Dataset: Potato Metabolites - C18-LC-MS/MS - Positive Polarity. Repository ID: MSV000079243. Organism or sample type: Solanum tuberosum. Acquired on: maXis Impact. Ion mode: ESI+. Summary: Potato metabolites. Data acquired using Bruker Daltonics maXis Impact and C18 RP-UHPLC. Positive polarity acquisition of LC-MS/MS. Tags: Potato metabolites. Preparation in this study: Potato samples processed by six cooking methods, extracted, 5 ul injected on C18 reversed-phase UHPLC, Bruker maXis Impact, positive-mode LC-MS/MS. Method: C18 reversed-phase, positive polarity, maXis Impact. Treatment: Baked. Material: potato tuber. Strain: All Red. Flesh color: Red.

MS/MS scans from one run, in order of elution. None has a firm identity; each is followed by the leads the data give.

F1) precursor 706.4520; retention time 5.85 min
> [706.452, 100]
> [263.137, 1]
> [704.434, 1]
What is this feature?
Likely beta-Chaconine, CC1CCC2C(C)C3C(CC4C5CC=C6CC(OC7OC(CO)C(O)C(O)C7OC7OC(C)C(O)C(O)C7O)CCC6(C)C5CCC43C)N2C1 or a close isomer (C39H63NO10, [M+H]+). A better scan would help confirm this.
Chance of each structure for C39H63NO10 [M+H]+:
  beta-Chaconine, CC1CCC2C(C)C3C(CC4C5CC=C6CC(OC7OC(CO)C(O)C(O)C7OC7OC(C)C(O)C(O)C7O)CCC6(C)C5CCC43C)N2C1, p=0.75
  other, p=0.25

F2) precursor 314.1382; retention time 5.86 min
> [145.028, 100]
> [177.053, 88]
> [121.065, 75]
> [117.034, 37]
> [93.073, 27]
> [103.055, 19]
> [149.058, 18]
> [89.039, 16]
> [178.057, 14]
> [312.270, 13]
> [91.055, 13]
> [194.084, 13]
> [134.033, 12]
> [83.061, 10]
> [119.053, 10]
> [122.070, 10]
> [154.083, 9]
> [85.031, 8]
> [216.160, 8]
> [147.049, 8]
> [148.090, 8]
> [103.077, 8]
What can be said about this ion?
Ion formula C18H20NO4+; adduct and structure open. Class: Phenols. A better scan would help confirm this.
Fragment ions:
  177.053: C10H9O3+
  145.028: C9H5O2+
  121.065: C8H9O+
  117.034: C8H5O+
  103.055: C8H7+
  91.055: C7H7+
  89.039: C7H5+

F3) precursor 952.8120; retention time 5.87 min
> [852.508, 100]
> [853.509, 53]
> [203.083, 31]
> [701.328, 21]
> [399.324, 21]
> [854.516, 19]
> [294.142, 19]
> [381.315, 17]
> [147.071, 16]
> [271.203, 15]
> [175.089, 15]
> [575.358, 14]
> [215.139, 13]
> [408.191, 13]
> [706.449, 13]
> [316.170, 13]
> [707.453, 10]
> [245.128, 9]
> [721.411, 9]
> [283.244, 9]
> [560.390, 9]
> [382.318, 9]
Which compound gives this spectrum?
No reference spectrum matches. No formula scored well.

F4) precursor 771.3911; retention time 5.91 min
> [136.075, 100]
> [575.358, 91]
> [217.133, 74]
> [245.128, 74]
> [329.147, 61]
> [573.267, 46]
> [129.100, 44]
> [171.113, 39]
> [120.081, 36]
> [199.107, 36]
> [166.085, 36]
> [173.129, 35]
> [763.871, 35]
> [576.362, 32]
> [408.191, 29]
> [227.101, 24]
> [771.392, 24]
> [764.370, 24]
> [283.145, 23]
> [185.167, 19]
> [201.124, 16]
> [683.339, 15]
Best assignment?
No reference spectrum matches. No formula scored well.

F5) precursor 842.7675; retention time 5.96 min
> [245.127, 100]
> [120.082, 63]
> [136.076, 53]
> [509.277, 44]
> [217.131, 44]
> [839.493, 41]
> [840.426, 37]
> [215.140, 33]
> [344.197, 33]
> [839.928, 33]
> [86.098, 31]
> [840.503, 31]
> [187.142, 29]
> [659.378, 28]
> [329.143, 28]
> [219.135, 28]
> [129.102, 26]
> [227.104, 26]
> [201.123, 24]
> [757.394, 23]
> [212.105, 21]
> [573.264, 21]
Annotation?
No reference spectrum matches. No formula scored well. Fragments with one fitting formula: 136.076 C8H10NO+.

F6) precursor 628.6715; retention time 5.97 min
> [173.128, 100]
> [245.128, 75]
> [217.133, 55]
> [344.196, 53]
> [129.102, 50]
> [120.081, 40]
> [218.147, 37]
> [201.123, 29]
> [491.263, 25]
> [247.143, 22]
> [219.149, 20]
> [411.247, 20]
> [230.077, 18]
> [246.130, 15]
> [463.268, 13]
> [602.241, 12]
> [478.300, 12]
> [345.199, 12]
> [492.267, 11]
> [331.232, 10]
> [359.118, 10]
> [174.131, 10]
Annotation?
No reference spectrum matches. No formula scored well.

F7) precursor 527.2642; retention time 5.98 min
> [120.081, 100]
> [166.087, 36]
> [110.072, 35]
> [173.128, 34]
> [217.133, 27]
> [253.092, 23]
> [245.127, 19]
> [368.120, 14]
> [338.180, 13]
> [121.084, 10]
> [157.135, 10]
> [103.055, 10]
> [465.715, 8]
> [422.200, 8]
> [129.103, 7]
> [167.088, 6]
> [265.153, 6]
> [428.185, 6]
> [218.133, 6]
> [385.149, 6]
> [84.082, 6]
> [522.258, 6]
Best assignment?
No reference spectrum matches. No formula scored well.

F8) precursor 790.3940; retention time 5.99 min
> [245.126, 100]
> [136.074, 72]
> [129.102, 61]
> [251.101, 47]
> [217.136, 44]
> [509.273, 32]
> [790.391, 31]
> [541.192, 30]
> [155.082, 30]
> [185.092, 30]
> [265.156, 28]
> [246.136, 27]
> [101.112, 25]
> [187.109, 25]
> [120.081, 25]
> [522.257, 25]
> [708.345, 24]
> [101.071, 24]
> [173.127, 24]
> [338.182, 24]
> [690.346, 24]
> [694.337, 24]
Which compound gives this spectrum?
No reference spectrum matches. No formula scored well. Fragments with one fitting formula: 101.071 C4H9N2O+.
